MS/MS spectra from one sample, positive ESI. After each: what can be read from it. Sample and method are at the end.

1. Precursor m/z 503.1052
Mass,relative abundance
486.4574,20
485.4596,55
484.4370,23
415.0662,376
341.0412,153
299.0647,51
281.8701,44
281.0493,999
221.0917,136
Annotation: Reads as siloxane background ion. (p = 0.95). Elutes at 29.1 min.

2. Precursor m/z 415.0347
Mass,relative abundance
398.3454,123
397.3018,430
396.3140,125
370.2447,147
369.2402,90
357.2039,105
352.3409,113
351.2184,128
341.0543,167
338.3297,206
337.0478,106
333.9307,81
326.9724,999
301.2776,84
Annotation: Reads as inorganic or metal-containing ion. A better scan would help confirm this. (p = 0.78). Elutes at 29.1 min.

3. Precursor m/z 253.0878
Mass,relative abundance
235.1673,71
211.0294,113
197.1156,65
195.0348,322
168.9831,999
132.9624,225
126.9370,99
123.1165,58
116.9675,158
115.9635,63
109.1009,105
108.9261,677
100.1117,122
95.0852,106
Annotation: Fragments with one fitting formula: 123.1165 C9H15+, 109.1009 C8H13+, 95.0852 C7H11+. Elutes at 29.7 min.

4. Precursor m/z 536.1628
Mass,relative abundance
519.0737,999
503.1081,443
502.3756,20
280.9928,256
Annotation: Reads as siloxane background ion. A better scan would help confirm this. (p = 0.93). Elutes at 29.8 min.

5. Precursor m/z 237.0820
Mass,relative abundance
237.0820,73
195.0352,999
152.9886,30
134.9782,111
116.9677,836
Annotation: Likely calcium adduct ion: CaC8H21O3S+. (p = 0.93). Elutes at 29.8 min.

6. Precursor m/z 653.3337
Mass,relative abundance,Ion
653.3334,518,precursor
447.1680,999,C20H33O7P2+
417.1576,199,C19H31O6P2+
401.2073,182,
391.1055,552,C16H25O7P2+
383.1967,327,C20H32O5P+
361.0949,143,C15H23O6P2+
353.1864,624,C19H30O4P+
323.1760,222,C18H28O3P+
245.0927,422,C11H18O4P+
241.0615,194,C11H14O4P+
189.0304,190,C7H10O4P+
147.0199,105,C5H8O3P+
117.0097,502,
Annotation: Tentative composition C34H55O8P2+. (p = 0.57). Elutes at 29.8 min.

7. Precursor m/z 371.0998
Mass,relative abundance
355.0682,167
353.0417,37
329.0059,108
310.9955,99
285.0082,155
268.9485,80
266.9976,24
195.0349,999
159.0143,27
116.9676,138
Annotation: Reads as siloxane background ion. A better scan would help confirm this. (p = 0.93). Elutes at 30.1 min.

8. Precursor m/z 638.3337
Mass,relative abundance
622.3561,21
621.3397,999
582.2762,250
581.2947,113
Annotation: Tentative composition C33H54NO7P2+. This ion alone may not settle the call. Elutes at 30.2 min.

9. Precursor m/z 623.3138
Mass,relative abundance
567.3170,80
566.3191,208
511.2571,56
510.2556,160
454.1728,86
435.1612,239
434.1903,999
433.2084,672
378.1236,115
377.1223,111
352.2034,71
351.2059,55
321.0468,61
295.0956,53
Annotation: Tentative composition C33H51O7P2+. What was isolated is the M+2 isotope of that ion. Elutes at 30.3 min.

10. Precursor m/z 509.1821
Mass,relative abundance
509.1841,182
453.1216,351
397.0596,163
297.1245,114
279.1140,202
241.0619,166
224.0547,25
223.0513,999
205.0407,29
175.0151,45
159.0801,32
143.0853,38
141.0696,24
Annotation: Reads as metal adduct ion. (p = 0.66). Elutes at 30.4 min.

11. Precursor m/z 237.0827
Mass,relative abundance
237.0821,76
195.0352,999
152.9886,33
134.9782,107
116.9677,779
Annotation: Likely calcium adduct ion: CaC8H21O3S+. (p = 0.93). Elutes at 30.9 min.

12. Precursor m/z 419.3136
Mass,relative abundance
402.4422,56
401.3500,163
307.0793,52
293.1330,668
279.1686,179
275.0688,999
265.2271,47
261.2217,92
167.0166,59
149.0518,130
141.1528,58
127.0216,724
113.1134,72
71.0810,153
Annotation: Composition C26H43O4+; not identified further. A better scan would help confirm this. Much of the strong signal is not assigned to this ion. Elutes at 31.1 min.

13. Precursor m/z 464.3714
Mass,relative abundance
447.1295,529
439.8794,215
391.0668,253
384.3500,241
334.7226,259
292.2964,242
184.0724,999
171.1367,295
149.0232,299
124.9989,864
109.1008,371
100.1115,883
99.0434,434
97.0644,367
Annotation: Fragments with one fitting formula: 109.1008 C8H13+, 100.1115 C6H14N+. Elutes at 31.1 min.

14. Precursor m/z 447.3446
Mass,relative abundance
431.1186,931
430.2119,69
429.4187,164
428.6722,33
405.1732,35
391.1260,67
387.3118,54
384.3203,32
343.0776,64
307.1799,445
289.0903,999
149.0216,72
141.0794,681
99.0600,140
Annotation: Tentative composition C28H47O4+. This ion alone may not settle the call. Much of the strong signal is not assigned to this ion. Elutes at 31.1 min.

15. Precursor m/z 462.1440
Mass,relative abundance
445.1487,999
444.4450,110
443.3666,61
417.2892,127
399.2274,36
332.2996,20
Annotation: Reads as siloxane background ion. A better scan would help confirm this. (p = 0.91). Elutes at 31.2 min.

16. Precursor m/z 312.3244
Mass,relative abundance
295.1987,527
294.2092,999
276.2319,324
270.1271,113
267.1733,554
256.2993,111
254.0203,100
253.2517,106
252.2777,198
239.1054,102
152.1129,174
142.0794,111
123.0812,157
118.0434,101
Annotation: Tentative composition C20H42NO+. Much of the strong signal is not assigned to this ion. Elutes at 31.2 min.

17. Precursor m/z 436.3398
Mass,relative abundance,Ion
350.7550,45,
288.3166,41,
285.8152,35,
282.8483,47,
251.0474,60,
179.9960,41,
164.9974,40,
149.0223,318,C8H5O3+
136.9743,57,
101.0603,35,
100.1117,999,
98.9838,284,
94.0722,37,
Annotation: Tentative composition C26H46NO4+. This ion alone may not settle the call. (p = 0.71). Elutes at 31.2 min.

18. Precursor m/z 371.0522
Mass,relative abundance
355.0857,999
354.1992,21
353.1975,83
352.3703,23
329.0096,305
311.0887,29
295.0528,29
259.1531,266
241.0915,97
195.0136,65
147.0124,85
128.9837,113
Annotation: Reads as metal adduct ion. A better scan would help confirm this. (p = 0.74). Elutes at 31.3 min.

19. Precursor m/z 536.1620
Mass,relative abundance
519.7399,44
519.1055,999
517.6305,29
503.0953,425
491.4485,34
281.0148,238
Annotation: Reads as siloxane background ion. A better scan would help confirm this. (p = 0.93). Elutes at 31.3 min.

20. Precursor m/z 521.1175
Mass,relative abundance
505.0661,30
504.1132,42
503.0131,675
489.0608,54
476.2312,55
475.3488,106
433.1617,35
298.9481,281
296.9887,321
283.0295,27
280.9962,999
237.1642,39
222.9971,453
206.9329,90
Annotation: Reads as siloxane background ion. A better scan would help confirm this. (p = 0.84). Elutes at 31.4 min.

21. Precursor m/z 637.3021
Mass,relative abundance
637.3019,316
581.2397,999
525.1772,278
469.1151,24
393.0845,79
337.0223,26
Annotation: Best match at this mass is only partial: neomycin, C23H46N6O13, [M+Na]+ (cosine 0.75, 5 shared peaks). Ranked ion formulas (unconfirmed): C29H49O15+ 0.84. The first would be C29H48O15 as [M+H]+. If C29H49O15+: peaks explained: 581.2397 C25H41O15+, 525.1772 C21H33O15+, 393.0845 C11H21O15+. Precursor loses C4H8 to 581.2397. Elutes at 31.6 min.

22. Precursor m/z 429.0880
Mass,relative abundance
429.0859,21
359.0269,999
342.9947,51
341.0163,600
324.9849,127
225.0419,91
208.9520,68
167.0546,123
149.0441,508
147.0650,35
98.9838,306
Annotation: Reads as siloxane background ion. (p = 0.95). Elutes at 31.8 min.

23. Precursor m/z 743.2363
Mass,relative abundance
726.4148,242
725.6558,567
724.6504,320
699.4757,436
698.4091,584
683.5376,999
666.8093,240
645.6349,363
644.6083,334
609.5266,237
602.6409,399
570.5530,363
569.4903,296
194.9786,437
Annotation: Tentative composition C33H43O19+. Much of the strong signal is not assigned to this ion. Elutes at 31.9 min.

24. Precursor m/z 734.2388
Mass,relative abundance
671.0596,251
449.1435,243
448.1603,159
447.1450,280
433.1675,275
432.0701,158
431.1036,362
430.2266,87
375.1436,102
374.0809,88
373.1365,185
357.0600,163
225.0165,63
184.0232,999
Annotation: Ranked ion formulas (unconfirmed): C38H40NO14+ 0.16. Elutes at 31.9 min.

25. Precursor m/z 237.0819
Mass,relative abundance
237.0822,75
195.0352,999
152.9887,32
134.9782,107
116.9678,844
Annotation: Likely calcium adduct ion: CaC8H21O3S+. (p = 0.93). Elutes at 32.0 min.

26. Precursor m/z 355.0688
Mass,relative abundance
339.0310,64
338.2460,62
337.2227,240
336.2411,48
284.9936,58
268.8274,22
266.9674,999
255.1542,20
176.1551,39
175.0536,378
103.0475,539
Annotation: Reads as siloxane background ion. A better scan would help confirm this. (p = 0.93). Elutes at 32.1 min.

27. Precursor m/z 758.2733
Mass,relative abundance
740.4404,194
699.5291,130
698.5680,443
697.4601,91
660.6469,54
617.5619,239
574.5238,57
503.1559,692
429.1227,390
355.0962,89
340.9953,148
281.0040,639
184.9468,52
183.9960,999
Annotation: Reads as siloxane background ion. A better scan would help confirm this. (p = 0.93). Elutes at 32.1 min.

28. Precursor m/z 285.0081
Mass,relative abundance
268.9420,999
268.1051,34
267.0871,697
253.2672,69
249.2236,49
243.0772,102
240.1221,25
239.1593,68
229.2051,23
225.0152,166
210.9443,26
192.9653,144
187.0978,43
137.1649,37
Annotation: Reads as inorganic or metal-containing ion. A better scan would help confirm this. (p = 0.78). Elutes at 32.2 min.

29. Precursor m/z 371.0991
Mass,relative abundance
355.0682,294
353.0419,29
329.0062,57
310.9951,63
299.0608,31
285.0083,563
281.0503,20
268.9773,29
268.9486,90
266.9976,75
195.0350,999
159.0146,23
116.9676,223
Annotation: Reads as siloxane background ion. (p = 0.95). Elutes at 32.2 min.

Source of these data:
Source: Mus musculus
MS platform: LTQ Orbitrap Velos Pro
This injection: time: 2 days; method: lipidomics LC-MS/MS positive mode, LTQ Orbitrap Velos Pro; material: lung
Title: Mouse lung lipidomics response to a wild type infectious clone of H7N9 Influenza virus and mutants
Tags: omics, lipidomics, H7N9
Repository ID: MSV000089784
